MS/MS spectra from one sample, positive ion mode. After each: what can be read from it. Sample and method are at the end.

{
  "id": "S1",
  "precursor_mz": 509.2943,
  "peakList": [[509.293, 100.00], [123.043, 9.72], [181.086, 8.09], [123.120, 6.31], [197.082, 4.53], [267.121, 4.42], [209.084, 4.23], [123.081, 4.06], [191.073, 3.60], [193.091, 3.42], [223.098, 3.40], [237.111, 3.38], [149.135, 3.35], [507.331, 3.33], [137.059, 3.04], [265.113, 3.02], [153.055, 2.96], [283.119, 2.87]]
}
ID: Best ion formula, uncertain: C29H42NaO6+. This ion alone may not settle the call. (p = 0.62). tR 7.9 min.
Peak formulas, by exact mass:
509.293 precursor
223.098 C12H15O4+
209.084 C11H13O4+
197.082 C10H13O4+
191.073 C11H11O3+
149.135 C11H17+
123.081 C8H11O+

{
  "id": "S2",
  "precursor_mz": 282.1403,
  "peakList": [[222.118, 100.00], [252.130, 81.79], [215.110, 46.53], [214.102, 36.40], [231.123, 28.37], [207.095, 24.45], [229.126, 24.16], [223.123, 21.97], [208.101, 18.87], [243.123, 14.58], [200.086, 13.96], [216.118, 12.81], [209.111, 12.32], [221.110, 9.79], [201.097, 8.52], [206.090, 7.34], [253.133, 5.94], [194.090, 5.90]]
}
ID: Losses from the precursor: CH2O to 252.130, C2H4O2 to 222.118. No confident formula. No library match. tR 7.8 min.

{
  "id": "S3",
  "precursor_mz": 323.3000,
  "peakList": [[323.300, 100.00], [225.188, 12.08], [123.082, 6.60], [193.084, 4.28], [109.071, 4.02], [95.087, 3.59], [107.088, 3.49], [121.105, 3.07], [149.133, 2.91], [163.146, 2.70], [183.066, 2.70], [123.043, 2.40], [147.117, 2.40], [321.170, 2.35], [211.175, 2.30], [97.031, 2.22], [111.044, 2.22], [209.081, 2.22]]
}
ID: Low-mass fragments fit 107.088 C8H11+, 95.087 C7H11+. No confident formula. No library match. tR 7.7 min.

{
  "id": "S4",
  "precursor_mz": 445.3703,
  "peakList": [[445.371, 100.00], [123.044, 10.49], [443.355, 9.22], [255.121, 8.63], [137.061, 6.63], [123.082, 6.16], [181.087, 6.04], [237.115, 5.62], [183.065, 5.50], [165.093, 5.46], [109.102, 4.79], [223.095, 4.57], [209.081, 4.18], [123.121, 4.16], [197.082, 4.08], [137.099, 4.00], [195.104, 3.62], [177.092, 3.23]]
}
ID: Low-mass fragments fit 137.099 C9H13O+, 109.102 C8H13+. No confident formula. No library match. tR 8.7 min.

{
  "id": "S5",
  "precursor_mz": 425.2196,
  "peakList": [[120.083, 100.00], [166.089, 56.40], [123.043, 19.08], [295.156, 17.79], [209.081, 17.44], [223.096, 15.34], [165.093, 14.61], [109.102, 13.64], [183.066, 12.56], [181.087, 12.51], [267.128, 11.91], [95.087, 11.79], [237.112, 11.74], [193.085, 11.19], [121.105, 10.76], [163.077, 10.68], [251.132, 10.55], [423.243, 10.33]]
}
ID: Low-mass fragments fit 95.087 C7H11+. Ranked ion formulas (unconfirmed): C23H29N4O4+ 0.12. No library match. tR 8.0 min.

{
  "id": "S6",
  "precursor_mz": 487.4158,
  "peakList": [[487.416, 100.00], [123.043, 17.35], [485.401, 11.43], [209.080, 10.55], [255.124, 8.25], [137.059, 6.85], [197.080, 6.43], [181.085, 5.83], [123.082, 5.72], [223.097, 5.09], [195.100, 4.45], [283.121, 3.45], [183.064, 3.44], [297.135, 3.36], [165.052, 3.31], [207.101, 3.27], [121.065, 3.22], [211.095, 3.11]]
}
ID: No confident formula. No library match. tR 9.4 min.

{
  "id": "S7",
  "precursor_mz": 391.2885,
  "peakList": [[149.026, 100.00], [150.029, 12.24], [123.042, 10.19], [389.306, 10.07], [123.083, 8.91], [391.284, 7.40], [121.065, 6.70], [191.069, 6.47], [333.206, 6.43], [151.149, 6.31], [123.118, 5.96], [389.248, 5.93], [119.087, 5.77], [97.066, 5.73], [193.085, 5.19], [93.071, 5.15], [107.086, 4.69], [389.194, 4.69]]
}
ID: Likely formula C24H38O4 ([M+H]+, ion C24H39O4+). Class: Benzene and substituted derivatives. (p = 0.71). tR 9.1 min.
Peak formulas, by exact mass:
391.284 precursor
333.206 C20H29O4+ (C4H10 lost)
193.085 C11H13O3+ (C13H26O lost)
191.069 C11H11O3+
151.149 C11H19+
149.026 C8H5O3+
123.118 C9H15+
121.065 C8H9O+
119.087 C9H11+
107.086 C8H11+
97.066 C6H9O+
93.071 C7H9+

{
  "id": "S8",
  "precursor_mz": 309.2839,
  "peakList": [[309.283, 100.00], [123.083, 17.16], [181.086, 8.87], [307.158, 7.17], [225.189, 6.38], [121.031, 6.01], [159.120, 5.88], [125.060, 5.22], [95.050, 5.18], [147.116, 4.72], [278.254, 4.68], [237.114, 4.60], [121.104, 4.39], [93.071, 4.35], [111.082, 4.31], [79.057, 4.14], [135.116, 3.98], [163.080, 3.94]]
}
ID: Best ion formula, uncertain: C20H37O2+. A better scan would help confirm this. tR 7.5 min.

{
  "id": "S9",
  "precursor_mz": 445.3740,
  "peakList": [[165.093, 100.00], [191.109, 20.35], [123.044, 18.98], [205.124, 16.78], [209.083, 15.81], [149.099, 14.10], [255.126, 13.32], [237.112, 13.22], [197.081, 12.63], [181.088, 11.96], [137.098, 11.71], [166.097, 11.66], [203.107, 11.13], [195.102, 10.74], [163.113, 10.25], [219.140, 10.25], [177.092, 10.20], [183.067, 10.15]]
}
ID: Ion formula C29H49O3+; adduct and structure open. A better scan would help confirm this. (p = 0.91). tR 8.2 min.
Peak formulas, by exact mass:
219.140 C14H19O2+
205.124 C13H17O2+
203.107 C13H15O2+
195.102 C11H15O3+
191.109 C12H15O2+
181.088 C10H13O3+
177.092 C11H13O2+
165.093 C10H13O2+
163.113 C11H15O+
149.099 C10H13O+
137.098 C9H13O+
123.044 C7H7O2+

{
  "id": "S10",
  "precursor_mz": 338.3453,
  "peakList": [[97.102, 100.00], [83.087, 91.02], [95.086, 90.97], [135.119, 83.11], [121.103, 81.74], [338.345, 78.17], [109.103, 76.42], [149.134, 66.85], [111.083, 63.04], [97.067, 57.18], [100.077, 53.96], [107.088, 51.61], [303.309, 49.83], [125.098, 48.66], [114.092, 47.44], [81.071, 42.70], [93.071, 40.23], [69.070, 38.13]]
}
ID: Likely formula C22H43NO ([M+H]+, ion C22H44NO+). Class: Fatty Acyls. (p = 0.96). tR 9.2 min.
Peak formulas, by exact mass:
338.345 precursor
303.309 C22H39+ (H2O + NH3 lost)
149.134 C11H17+ (C11H27NO lost)
135.119 C10H15+
125.098 C8H13O+
121.103 C9H13+
114.092 C6H12NO+
111.083 C7H11O+
109.103 C8H13+
107.088 C8H11+
100.077 C5H10NO+
97.102 C7H13+
97.067 C6H9O+
95.086 C7H11+
93.071 C7H9+
83.087 C6H11+
81.071 C6H9+
69.070 C5H9+

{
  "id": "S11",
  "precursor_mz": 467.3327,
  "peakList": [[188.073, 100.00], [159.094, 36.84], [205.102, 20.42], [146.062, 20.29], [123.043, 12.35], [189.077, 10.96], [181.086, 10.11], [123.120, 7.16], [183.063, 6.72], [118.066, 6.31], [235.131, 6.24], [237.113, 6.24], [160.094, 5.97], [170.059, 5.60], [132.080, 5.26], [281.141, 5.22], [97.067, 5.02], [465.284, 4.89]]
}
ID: A weak lead: FA 18:2 amide of tryptophan, C29H42N2O3, [M+H]+. (p = 0.65). tR 7.8 min.
Peak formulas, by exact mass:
235.131 C14H19O3+
205.102 C16H13+
188.073 C11H10NO2+
181.086 C10H13O3+
146.062 C9H8NO+
132.080 C9H10N+
123.043 C7H7O2+
118.066 C8H8N+
97.067 C6H9O+

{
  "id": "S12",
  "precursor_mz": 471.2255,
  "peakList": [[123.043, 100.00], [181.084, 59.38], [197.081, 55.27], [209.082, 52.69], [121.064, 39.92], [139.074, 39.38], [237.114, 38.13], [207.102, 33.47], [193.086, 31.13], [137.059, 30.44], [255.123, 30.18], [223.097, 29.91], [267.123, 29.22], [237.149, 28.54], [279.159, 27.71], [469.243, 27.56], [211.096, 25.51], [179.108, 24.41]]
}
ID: No confident formula. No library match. tR 9.1 min.

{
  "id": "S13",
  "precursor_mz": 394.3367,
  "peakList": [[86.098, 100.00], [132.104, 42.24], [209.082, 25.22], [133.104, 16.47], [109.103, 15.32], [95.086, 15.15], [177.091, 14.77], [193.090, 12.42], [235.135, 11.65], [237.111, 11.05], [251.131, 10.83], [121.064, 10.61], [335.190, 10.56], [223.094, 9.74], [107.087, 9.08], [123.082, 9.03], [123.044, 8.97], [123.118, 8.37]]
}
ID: Likely the lipid FA 18:2 amide of leucine (C24H43NO3, [M+H]+). (p = 0.76). tR 8.0 min.
Peak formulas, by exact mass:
177.091 C11H13O2+
132.104 C6H14NO2+
123.118 C9H15+
123.082 C8H11O+
123.044 C7H7O2+
121.064 C8H9O+
109.103 C8H13+
107.087 C8H11+
95.086 C7H11+
86.098 C5H12N+

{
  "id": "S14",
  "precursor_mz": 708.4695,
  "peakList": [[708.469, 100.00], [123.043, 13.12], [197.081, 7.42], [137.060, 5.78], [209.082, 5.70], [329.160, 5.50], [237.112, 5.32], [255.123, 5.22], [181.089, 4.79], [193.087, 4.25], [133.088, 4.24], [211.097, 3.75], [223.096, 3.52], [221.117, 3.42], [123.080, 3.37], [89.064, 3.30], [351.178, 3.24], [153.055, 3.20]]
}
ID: Ranked ion formulas (unconfirmed): C39H66NO10+ 0.20. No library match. tR 8.9 min.

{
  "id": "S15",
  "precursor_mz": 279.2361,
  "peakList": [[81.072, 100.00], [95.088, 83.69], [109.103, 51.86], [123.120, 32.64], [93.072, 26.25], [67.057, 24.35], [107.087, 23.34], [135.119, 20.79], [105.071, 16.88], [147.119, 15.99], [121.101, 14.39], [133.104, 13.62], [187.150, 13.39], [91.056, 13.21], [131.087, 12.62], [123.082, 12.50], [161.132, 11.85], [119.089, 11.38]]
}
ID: Best ion formula, uncertain: C18H31O2+. (p = 0.80). tR 7.6 min.
Peak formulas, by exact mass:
161.132 C12H17+ (C6H14O2 lost)
147.119 C11H15+ (C7H16O2 lost)
131.087 C10H11+ (C8H20O2 lost)
123.082 C8H11O+ (C10H20O lost)
121.101 C9H13+ (C9H18O2 lost)
109.103 C8H13+ (C10H18O2 lost)
107.087 C8H11+ (C10H20O2 lost)
105.071 C8H9+ (C10H22O2 lost)
95.088 C7H11+ (C11H20O2 lost)
93.072 C7H9+ (C11H22O2 lost)
91.056 C7H7+ (C11H24O2 lost)
81.072 C6H9+ (C12H22O2 lost)

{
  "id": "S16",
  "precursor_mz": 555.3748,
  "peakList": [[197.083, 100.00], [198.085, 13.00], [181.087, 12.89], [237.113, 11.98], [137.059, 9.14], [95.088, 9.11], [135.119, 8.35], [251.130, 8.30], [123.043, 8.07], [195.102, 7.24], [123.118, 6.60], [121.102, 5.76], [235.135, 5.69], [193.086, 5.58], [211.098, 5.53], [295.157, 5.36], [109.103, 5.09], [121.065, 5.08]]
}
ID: Low-mass fragments fit 135.119 C10H15+, 123.118 C9H15+, 109.103 C8H13+, 95.088 C7H11+. Ranked ion formulas (unconfirmed): C34H51O6+ 0.11. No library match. tR 8.7 min.

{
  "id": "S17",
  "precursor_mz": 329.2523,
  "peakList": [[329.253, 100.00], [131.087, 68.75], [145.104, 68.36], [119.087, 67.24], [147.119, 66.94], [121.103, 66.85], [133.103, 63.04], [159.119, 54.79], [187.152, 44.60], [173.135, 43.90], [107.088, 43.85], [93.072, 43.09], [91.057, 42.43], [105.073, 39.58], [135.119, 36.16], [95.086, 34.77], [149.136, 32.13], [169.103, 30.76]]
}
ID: Ranked ion formulas (unconfirmed): C22H33O2+ 0.52. Under C22H33O2+: fragments: 173.135 C13H17+, 169.103 C13H13+, 159.119 C12H15+, 147.119 C11H15+, 145.104 C11H13+, 135.119 C10H15+, 133.103 C10H13+, 131.087 C10H11+, 121.103 C9H13+, 119.087 C9H11+, 107.088 C8H11+, 95.086 C7H11+, 93.072 C7H9+, 91.057 C7H7+. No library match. tR 7.9 min.

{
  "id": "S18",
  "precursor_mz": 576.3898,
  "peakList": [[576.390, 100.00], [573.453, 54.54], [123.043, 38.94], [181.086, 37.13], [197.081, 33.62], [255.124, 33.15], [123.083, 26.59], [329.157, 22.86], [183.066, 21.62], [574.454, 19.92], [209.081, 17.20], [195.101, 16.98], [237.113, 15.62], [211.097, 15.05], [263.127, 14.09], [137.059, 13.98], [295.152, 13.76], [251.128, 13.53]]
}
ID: Low-mass fragments fit 123.083 C8H11O+. No confident formula. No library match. tR 9.0 min.

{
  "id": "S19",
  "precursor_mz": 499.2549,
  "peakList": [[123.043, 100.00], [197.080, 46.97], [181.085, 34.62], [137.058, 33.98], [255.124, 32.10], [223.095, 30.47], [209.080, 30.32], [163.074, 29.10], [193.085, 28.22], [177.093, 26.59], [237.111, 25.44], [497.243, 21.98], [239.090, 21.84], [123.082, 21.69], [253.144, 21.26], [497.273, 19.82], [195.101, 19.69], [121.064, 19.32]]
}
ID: Ranked ion formulas (unconfirmed): C25H39O10+ 0.29; C23H40NaO10+ 0.10. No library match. tR 9.3 min.

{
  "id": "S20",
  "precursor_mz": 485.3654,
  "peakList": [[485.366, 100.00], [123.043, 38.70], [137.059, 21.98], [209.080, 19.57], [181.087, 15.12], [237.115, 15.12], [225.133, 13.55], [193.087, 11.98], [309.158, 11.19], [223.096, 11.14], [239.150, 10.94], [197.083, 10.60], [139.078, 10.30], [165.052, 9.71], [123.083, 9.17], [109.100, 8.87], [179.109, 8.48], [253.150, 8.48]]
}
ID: Likely formula C29H50O4 ([M+Na]+, ion C29H50NaO4+). Class: Prenol lipids. This ion alone may not settle the call. (p = 0.84). tR 8.2 min.
Peak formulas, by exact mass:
485.366 precursor
237.115 C13H17O4+
197.083 C10H13O4+
193.087 C11H13O3+
181.087 C10H13O3+
179.109 C11H15O2+
165.052 C7H10NaO3+
139.078 C8H11O2+

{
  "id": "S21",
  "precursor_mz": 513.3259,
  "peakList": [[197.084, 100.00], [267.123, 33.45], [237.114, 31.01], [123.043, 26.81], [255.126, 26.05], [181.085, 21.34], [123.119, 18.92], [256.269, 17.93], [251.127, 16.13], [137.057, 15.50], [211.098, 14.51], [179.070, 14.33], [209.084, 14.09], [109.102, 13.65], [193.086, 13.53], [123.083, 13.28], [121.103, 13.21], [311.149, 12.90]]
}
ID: Low-mass fragments fit 123.119 C9H15+, 123.083 C8H11O+, 121.103 C9H13+, 109.102 C8H13+. No confident formula. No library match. tR 8.2 min.

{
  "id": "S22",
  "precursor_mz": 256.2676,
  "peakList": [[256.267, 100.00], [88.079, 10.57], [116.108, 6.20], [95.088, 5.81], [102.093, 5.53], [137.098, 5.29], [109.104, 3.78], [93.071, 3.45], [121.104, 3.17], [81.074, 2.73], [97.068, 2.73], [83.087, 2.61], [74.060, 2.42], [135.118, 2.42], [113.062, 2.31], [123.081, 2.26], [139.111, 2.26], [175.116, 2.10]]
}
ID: Best ion formula, uncertain: C16H34NO+. A better scan would help confirm this. tR 7.8 min.

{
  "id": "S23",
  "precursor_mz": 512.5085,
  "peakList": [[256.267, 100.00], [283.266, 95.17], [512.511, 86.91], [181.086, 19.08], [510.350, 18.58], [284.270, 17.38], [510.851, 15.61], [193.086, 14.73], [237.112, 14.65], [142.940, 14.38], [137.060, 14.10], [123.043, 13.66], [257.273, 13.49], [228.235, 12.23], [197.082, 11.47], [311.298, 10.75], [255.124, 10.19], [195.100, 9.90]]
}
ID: Best ion formula, uncertain: C32H66NO3+. A better scan would help confirm this. (p = 0.79). tR 9.1 min.
Peak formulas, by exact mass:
512.511 precursor
311.298 C20H39O2+
283.266 C18H35O2+
256.267 C16H34NO+
228.235 C14H30NO+

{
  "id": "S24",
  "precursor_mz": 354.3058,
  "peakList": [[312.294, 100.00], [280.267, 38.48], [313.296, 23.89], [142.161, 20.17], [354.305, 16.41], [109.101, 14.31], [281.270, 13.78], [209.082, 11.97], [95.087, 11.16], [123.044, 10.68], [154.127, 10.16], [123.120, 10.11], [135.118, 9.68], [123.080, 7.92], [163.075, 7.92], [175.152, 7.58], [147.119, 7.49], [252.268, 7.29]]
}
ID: Losses from the precursor: C2H2O to 312.294. Low-mass fragments fit 142.161 C9H20N+, 135.118 C10H15+, 95.087 C7H11+. Ranked ion formulas (unconfirmed): C21H40NO3+ 0.34. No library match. tR 8.4 min.

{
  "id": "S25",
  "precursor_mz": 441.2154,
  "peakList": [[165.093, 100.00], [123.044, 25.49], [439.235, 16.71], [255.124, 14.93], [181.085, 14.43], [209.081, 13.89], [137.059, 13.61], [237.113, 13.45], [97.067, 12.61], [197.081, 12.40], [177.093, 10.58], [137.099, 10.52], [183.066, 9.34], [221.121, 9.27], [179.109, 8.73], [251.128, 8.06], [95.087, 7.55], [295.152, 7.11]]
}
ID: Low-mass fragments fit 95.087 C7H11+. Ranked ion formulas (unconfirmed): C22H33O9+ 0.23. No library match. tR 8.0 min.

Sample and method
Organism or sample type: Mus musculus
Acquired on: maXis
Preparation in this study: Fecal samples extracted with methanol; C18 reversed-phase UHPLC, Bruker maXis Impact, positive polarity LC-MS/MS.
Extract: methanol
Material: feces
Method: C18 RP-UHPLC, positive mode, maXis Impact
Title: SEED Mouse Fecal
